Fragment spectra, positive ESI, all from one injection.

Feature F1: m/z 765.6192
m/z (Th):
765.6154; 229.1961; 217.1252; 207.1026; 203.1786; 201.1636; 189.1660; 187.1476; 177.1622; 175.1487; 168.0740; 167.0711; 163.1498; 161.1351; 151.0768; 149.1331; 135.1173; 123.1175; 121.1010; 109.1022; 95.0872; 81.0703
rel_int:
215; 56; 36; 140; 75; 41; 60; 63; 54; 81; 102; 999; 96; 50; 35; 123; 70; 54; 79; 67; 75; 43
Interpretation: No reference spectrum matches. Formula: undetermined. Low-mass fragments fit 149.1331 C11H17+, 135.1173 C10H15+, 123.1175 C9H15+, 109.1022 C8H13+. Observed at 9.3 min.

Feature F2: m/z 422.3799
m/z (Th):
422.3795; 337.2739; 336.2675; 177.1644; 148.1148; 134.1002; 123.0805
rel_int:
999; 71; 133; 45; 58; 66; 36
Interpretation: Best ion formula, uncertain: C30H48N+. A better scan would help confirm this. Observed at 9.3 min.

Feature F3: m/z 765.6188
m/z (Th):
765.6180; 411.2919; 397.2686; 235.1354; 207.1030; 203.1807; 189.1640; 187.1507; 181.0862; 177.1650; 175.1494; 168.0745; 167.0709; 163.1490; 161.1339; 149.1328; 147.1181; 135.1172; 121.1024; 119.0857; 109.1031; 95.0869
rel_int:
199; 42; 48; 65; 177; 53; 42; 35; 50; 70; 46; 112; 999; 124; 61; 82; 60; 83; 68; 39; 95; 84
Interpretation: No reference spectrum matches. Formula: undetermined. Low-mass fragments fit 163.1490 C12H19+, 161.1339 C12H17+, 149.1328 C11H17+, 135.1172 C10H15+, 121.1024 C9H13+. Observed at 9.3 min.

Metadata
This injection: blank injection
